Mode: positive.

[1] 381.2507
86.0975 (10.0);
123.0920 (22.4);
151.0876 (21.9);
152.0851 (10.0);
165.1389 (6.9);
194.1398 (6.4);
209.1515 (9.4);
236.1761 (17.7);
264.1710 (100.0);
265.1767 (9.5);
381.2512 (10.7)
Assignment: Small ions: 86.0975 C5H12N+. Tentative formulas, best first: C19H33N4O4+ 0.13. Eluted at 3.2 min.

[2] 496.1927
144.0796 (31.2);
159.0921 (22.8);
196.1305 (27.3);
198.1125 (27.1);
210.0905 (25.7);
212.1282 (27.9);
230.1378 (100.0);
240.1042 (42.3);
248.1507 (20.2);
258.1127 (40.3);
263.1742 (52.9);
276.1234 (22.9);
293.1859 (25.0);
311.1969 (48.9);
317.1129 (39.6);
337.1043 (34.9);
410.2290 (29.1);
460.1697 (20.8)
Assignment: Losses from the precursor: 2 H2O to 460.1697. Ion formula probably C22H30N3O10+. Estimated probability 0.54. Eluted at 0.9 min.

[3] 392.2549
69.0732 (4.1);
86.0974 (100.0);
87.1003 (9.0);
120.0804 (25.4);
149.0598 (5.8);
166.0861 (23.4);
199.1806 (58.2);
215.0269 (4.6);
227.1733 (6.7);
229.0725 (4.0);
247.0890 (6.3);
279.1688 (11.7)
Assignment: [M+H]+ of C21H33N3O4; a weak lead is Leu-Leu-Phe, CC(C)CC(N)C(=O)NC(CC(C)C)C(=O)NC(Cc1ccccc1)C(=O)O or something close to it. Likely class: Polypeptides. This scan alone may not settle the call. Estimated probability 0.52. Eluted at 3.8 min.
Structure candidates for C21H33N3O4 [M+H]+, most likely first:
- 19% Leu-Leu-Phe, CC(C)CC(N)C(=O)NC(CC(C)C)C(=O)NC(Cc1ccccc1)C(=O)O
- 5% Ile-Leu-Phe, CCC(C)C(N)C(=O)NC(CC(C)C)C(=O)NC(Cc1ccccc1)C(=O)O
- 4% Leu-Ile-Phe, CCC(C)C(NC(=O)C(N)CC(C)C)C(=O)NC(Cc1ccccc1)C(=O)O
- 3% Ile-Ile-Phe, CCC(C)C(N)C(=O)NC(C(=O)NC(Cc1ccccc1)C(=O)O)C(C)CC
- 69% not listed

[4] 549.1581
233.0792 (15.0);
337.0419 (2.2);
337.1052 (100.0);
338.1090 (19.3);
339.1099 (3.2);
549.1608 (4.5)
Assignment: [M+Na]+ of C24H30O13; a weak lead is COc1cc(C(=O)OCC2OC(Oc3cc(OC)c(OC)c(OC)c3)C(O)C(O)C2O)cc(OC)c1O or something close to it. Likely class: Tannins. Another ion of the same compound would help confirm this. Estimated probability 0.52. Eluted at 3.7 min.

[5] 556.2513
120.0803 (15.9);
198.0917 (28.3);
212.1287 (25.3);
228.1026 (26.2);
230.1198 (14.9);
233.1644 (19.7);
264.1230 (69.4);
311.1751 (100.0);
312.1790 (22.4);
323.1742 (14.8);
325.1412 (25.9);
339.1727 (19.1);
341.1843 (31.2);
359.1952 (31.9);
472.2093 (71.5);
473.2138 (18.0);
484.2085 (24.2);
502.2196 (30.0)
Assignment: Losses from the precursor: 3 H2O to 502.2196. Tentative formulas, best first: C30H38NO9+ 0.49; C28H39NNaO9+ 0.13. Eluted at 2.7 min.

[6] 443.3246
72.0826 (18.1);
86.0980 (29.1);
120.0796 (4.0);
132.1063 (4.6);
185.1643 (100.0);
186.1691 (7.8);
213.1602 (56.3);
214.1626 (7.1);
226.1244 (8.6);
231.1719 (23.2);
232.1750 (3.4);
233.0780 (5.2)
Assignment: C22H43N4O5+; most likely C22H42N4O5 as [M+H]+. No structure assigned. This scan alone may not settle the call. Estimated probability 0.84. Eluted at 3.6 min.

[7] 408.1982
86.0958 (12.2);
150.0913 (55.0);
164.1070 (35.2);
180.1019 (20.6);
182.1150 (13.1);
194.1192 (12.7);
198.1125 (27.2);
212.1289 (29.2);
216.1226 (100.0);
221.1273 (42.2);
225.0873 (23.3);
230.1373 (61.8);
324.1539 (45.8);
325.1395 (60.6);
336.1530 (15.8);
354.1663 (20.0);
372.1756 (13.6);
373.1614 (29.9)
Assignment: Losses from the precursor: H2O + NH3 to 373.1614, 2 H2O to 372.1756, 3 H2O to 354.1663. C16H30N3O9+; most likely C16H29N3O9 as [M+H]+. No structure assigned. This scan alone may not settle the call. Estimated probability 0.90. Eluted at 0.4 min.
Structure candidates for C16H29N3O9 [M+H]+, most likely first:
- 8% CCC(C)C(NCC1(O)OCC(O)C(O)C1O)C(=O)NC(CC(N)=O)C(=O)O
- 5% CC(C)CC(NCC(=O)C(O)C(O)C(O)CO)C(=O)NC(CC(N)=O)C(=O)O (in silico)
- 87% not listed

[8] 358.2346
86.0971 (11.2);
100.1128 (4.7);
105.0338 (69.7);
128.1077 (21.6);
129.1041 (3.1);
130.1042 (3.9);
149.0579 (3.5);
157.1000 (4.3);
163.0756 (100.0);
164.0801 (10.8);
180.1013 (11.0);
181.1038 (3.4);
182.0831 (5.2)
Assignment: Small ions: 86.0971 C5H12N+. Tentative formulas, best first: C17H32N3O5+ 0.22. Eluted at 3.3 min.

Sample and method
Organism: Homo sapiens
Acquired on: maXis
Study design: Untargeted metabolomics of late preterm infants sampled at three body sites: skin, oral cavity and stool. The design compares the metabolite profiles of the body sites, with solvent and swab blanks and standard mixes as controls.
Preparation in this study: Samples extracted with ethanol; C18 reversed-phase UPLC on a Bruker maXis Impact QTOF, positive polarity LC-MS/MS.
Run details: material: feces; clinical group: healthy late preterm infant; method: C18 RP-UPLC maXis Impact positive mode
